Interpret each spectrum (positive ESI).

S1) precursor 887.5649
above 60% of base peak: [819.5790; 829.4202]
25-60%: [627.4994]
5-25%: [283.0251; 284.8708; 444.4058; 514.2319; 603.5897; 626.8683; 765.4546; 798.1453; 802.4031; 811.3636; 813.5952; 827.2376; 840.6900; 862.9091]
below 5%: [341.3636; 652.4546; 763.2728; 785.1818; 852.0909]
Tentative composition C45H85NaO13P+. Some main peaks are unassigned, so the spectrum may be mixed. Eluted at 744 s.

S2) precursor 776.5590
above 60% of base peak: [392.3681]
5-25%: [385.2089; 494.2348 [C25H37NO7P+]; 630.5950; 733.4500]
below 5%: [211.0909; 534.2728]
Tentative composition C45H79NO7P+. This scan alone may not settle the call. Confidence 0.74. Eluted at 852 s.

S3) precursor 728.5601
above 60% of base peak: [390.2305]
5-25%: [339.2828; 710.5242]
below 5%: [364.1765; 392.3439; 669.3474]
Tentative composition C41H79NO7P+. Eluted at 911 s.

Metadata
Organism or sample type: Mus musculus
Acquired on: LTQ-FT Thermo Scientific
Study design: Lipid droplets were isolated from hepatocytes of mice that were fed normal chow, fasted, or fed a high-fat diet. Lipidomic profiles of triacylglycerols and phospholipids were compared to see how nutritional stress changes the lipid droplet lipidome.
Genotype: wild type
Material: hepatocyte lipid droplets
Method: TG positive mode LC-MS, LTQ ion trap
Treatment: fed normal chow diet
Project: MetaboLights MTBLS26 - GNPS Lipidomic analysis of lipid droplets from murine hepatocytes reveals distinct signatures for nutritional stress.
